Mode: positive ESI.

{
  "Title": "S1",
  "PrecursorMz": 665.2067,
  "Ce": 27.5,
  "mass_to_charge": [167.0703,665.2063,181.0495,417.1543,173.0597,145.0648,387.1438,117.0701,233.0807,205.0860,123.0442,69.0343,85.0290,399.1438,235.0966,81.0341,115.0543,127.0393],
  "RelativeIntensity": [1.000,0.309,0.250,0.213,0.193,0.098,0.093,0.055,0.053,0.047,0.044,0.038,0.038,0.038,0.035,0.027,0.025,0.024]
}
Ion C31H37O16+, likely [M+H]+ of C31H36O16; structure open. Confidence 0.71.

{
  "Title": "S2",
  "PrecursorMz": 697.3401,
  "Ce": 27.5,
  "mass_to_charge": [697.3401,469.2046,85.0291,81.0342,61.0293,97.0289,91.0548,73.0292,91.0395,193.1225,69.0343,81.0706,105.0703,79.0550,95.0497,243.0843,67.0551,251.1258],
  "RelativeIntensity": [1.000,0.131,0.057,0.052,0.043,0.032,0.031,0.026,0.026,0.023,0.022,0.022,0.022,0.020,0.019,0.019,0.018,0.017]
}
Fragments: 469.2046 C21H34NaO10+, 97.0289 C5H5O2+, 91.0548 C7H7+, 85.0291 C4H5O2+, 81.0342 C5H5O+, 61.0293 C2H5O2+. Tentatively the lipid MGDG 24:4;O4 (C33H54O14, [M+Na]+). Confidence 0.52.

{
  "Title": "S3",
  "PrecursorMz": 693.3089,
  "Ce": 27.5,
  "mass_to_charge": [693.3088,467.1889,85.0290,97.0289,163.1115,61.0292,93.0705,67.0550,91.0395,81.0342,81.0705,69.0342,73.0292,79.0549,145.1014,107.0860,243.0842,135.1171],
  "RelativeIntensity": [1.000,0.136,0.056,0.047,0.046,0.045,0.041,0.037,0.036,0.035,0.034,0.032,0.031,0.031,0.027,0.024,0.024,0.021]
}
By mass alone: 97.0289 C5H5O2+, 93.0705 C7H9+, 91.0395 C3H7O3+, 85.0290 C4H5O2+, 81.0705 C6H9+, 81.0342 C5H5O+, 69.0342 C4H5O+, 67.0550 C5H7+. Ranked ion formulas (unconfirmed): C33H50NaO14+ (91% of fragment height). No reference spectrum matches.

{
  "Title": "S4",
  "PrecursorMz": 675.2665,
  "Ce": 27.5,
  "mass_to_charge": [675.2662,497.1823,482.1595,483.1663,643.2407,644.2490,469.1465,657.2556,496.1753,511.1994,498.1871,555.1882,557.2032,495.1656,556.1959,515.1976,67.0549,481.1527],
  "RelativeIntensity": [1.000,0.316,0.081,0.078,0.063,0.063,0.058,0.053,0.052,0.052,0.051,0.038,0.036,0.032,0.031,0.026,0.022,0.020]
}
Neutral losses: H2O to 657.2556, CH4O to 643.2407. By mass alone: 67.0549 C5H7+. Ranked ion formulas (unconfirmed): C35H39N4O10+ (100% of fragment height). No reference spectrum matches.

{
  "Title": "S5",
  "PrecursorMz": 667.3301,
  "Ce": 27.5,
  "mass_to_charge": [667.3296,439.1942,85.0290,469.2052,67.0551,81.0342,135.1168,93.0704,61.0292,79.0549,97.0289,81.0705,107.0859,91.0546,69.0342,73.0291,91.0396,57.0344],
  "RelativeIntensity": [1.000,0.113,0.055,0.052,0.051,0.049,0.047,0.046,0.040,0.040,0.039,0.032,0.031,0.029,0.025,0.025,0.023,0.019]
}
Peaks explained: 469.2052 C21H34NaO10+, 439.1942 C20H32NaO9+, 85.0290 C4H5O2+, 67.0551 C5H7+. Best ion formula, uncertain: C32H52NaO13+. Confidence 0.59.

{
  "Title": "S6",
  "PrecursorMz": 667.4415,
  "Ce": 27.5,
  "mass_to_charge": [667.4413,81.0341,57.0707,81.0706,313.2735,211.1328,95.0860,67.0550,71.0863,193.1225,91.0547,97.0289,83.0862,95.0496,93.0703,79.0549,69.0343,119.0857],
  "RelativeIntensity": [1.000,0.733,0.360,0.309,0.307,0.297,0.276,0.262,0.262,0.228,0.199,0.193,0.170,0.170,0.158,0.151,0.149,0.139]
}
By mass alone: 97.0289 C5H5O2+, 95.0860 C7H11+, 91.0547 C7H7+, 83.0862 C6H11+, 81.0706 C6H9+, 81.0341 C5H5O+, 71.0863 C5H11+, 67.0550 C5H7+. Commonly read as 91.0547 (benzyl or tropylium), though other structures fit. No formula scored well. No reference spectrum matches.

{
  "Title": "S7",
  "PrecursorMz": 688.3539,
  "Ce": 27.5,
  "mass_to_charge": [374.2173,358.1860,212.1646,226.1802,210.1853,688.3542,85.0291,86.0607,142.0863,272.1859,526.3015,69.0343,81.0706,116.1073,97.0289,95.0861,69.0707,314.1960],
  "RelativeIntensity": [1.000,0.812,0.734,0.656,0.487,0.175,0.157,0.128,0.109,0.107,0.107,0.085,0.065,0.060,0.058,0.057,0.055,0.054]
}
Neutral losses: C6H10O5 to 526.3015. By mass alone: 142.0863 C7H12NO2+, 116.1073 C6H14NO+, 97.0289 C5H5O2+, 95.0861 C7H11+, 86.0607 C4H8NO+, 85.0291 C4H5O2+, 81.0706 C6H9+, 69.0707 C5H9+. Ranked ion formulas (unconfirmed): C33H54NO14+ (97% of fragment height). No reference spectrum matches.

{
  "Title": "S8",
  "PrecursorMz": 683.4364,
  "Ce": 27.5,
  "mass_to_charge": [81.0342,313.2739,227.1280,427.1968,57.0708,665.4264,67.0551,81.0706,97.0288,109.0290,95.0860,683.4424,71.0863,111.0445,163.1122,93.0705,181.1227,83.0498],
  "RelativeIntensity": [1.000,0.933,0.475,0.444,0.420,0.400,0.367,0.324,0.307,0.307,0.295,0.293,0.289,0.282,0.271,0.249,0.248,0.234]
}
Neutral losses: H2O to 665.4264. Best ion formula, uncertain: C37H63O11+. Confidence 0.78.

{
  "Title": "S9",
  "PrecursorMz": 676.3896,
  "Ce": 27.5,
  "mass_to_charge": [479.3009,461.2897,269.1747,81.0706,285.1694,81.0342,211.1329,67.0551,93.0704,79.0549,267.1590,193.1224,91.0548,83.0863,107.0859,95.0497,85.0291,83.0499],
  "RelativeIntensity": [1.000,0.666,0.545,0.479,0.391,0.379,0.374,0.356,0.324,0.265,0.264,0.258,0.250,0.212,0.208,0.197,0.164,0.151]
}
Main product ions: 479.3009 C27H43O7+, 269.1747 C15H25O4+, 81.0706 C6H9+. Ion C33H58NO13+, likely [M+NH4]+ of C33H54O13; structure open. Confidence 0.83.

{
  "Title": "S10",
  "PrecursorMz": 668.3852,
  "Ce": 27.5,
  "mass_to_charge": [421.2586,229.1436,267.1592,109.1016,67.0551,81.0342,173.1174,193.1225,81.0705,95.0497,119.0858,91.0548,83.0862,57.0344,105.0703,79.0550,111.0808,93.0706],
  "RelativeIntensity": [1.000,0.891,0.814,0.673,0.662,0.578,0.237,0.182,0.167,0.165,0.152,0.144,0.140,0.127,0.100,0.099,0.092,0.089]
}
Fragments: 267.1592 C15H23O4+, 229.1436 C12H21O4+, 109.1016 C8H13+. Ion C31H58NO14+, likely [M+NH4]+ of C31H54O14; structure open. Confidence 0.76.

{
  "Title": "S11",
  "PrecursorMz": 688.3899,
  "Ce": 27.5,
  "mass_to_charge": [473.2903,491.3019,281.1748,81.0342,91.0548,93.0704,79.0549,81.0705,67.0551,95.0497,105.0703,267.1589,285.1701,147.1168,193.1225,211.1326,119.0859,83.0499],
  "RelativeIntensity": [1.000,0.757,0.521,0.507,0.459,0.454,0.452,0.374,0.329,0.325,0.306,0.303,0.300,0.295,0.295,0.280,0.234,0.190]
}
Ion C34H58NO13+, likely [M+NH4]+ of C34H54O13; structure open. Confidence 0.88.

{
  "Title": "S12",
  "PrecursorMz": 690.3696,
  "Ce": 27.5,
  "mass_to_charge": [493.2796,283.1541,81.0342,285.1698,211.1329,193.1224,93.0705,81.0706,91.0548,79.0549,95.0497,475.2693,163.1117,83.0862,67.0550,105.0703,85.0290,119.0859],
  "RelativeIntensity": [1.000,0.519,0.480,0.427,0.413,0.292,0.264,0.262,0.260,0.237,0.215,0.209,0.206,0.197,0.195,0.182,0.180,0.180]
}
Tentatively the lipid MGDG 24:5;O4 (C33H52O14, [M+NH4]+). Confidence 0.52.

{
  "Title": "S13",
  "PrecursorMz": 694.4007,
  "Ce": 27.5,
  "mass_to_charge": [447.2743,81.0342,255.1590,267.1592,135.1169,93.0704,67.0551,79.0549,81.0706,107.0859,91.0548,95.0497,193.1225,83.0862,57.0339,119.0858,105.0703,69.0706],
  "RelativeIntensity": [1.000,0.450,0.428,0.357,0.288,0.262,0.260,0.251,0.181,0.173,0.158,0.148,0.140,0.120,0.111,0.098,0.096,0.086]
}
Assigned ions: 267.1592 C15H23O4+, 255.1590 C14H23O4+, 81.0342 C5H5O+. Ion C33H60NO14+, likely [M+NH4]+ of C33H56O14; structure open. Confidence 0.95.

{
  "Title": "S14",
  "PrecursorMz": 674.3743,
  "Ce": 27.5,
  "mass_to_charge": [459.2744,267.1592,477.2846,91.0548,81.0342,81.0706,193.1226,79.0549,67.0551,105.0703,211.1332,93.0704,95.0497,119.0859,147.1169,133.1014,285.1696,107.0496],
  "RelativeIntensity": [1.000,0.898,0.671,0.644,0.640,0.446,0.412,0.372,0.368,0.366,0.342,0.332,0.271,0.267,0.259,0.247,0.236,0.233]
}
Assigned ions: 477.2846 C27H41O7+, 267.1592 C15H23O4+, 91.0548 C7H7+, 81.0342 C5H5O+. Ion C33H56NO13+, likely [M+NH4]+ of C33H52O13; structure open. Confidence 0.91.

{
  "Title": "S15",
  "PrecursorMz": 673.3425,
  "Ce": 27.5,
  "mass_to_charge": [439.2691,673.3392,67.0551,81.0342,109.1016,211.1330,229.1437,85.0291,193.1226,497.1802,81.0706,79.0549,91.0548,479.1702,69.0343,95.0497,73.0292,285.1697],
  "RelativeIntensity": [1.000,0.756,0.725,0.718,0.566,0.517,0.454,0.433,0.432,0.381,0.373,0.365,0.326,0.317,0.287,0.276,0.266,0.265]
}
By mass alone: 109.1016 C8H13+, 95.0497 C6H7O+, 91.0548 C7H7+, 85.0291 C4H5O2+, 81.0706 C6H9+, 81.0342 C5H5O+, 79.0549 C6H7+, 73.0292 C3H5O2+. Commonly read as 91.0548 (benzyl or tropylium), though other structures fit. No formula scored well. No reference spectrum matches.

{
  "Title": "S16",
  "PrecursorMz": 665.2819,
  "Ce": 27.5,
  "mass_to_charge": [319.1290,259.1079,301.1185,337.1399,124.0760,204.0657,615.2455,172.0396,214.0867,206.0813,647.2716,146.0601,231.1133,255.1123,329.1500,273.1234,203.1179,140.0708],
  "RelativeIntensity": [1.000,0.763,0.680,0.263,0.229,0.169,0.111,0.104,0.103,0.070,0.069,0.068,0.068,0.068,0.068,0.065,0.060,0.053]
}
By mass alone: 140.0708 C7H10NO2+, 124.0760 C7H10NO+. Ranked ion formulas (unconfirmed): C34H41N4O10+ (97% of fragment height). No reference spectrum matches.

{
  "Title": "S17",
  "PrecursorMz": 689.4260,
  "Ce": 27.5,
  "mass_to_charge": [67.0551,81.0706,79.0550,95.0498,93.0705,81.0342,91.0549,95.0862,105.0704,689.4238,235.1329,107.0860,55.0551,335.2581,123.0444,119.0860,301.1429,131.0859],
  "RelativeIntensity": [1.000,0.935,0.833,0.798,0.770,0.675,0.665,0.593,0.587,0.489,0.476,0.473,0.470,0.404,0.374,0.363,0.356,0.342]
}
By mass alone: 105.0704 C8H9+, 95.0862 C7H11+, 95.0498 C6H7O+, 93.0705 C7H9+, 91.0549 C7H7+, 81.0706 C6H9+, 81.0342 C5H5O+, 79.0550 C6H7+. Commonly read as 91.0549 (benzyl or tropylium), though other structures fit. No formula scored well. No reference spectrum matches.

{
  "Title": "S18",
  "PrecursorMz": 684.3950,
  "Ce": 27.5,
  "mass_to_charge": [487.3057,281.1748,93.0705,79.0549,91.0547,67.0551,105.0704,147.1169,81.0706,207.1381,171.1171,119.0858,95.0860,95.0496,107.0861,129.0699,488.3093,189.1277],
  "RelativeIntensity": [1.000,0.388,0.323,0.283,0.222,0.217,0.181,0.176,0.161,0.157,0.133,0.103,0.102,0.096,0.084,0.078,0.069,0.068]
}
Ion C35H58NO12+, likely [M+NH4]+ of C35H54O12; structure open. Confidence 0.76.

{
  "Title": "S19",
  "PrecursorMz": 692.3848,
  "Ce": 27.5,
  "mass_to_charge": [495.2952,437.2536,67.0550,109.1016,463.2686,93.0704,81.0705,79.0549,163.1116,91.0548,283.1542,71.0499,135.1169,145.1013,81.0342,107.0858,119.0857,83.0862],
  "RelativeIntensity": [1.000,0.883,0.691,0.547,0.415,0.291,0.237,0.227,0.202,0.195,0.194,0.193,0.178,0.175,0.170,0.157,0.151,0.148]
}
Tentatively the lipid MGDG 24:4;O4 (C33H54O14, [M+NH4]+). Confidence 0.50.

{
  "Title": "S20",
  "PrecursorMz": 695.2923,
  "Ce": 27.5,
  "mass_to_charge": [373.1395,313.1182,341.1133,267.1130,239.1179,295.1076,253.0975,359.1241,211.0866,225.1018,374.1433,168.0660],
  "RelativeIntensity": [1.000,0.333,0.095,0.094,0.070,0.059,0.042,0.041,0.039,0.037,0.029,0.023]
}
Ion C35H43N4O11+, likely [M+H]+ of C35H42N4O11; structure open. Likely class: Tetrapyrroles and derivatives. Confidence 0.81.

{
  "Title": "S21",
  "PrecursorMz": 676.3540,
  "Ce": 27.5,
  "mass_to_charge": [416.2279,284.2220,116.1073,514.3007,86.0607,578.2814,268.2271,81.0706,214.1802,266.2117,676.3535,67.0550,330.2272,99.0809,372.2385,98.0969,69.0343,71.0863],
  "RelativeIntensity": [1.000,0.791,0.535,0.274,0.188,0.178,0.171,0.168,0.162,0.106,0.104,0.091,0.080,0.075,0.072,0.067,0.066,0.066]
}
Neutral losses: C6H10O5 to 514.3007. By mass alone: 116.1073 C6H14NO+, 99.0809 C6H11O+, 98.0969 C6H12N+, 86.0607 C4H8NO+, 81.0706 C6H9+, 71.0863 C5H11+, 69.0343 C4H5O+, 67.0550 C5H7+. Ranked ion formulas (unconfirmed): C32H54NO14+ (97% of fragment height). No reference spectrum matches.

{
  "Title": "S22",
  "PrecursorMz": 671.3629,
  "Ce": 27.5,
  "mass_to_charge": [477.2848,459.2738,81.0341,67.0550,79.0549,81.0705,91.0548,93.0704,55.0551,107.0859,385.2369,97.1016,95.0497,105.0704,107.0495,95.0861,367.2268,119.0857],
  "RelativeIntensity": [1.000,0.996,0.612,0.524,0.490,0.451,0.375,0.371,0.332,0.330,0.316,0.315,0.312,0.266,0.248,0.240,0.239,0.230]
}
Fragment formulas: 477.2848 C27H41O7+, 459.2738 C27H39O6+, 81.0705 C6H9+, 81.0341 C5H5O+, 79.0549 C6H7+, 67.0550 C5H7+. Ion C34H55O13+, likely [M+H]+ of C34H54O13; structure open. Confidence 0.76.

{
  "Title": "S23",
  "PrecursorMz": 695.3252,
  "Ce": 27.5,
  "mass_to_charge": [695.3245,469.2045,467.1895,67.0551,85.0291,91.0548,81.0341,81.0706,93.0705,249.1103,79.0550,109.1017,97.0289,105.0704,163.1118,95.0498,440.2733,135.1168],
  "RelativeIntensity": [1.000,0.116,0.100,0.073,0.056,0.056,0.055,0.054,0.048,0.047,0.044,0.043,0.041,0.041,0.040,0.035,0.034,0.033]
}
Best ion formula, uncertain: C33H52NaO14+. Confidence 0.56.

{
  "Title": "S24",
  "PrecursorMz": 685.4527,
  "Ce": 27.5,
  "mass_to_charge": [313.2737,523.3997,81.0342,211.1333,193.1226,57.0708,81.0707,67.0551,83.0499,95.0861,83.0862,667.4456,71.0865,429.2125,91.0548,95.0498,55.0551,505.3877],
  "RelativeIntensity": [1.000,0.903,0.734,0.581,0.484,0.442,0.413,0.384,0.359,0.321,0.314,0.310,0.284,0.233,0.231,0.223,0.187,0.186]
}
Neutral losses: H2O to 667.4456, C6H10O5 to 523.3997. Peaks explained: 523.3997 C31H55O6+, 313.2737 C19H37O3+, 211.1333 C12H19O3+, 81.0342 C5H5O+. Best ion formula, uncertain: C37H65O11+. Confidence 0.63.

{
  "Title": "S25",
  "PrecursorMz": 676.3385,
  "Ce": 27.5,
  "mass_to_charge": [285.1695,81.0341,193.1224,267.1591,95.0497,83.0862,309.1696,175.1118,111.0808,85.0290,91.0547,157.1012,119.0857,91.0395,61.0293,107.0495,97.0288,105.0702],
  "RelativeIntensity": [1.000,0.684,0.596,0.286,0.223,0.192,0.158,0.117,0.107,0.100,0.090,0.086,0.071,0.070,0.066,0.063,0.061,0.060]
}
By mass alone: 157.1012 C12H13+, 119.0857 C9H11+, 111.0808 C7H11O+, 95.0497 C6H7O+, 91.0547 C7H7+, 85.0290 C4H5O2+, 83.0862 C6H11+, 81.0341 C5H5O+. Ranked ion formulas (unconfirmed): C28H54NO17+ (97% of fragment height). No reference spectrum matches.

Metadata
Study organism: Causonis japonica
MS platform: Q Exactive
Study: Reference metabolome of Causonis japonica, several tissues, redundant spectra removed
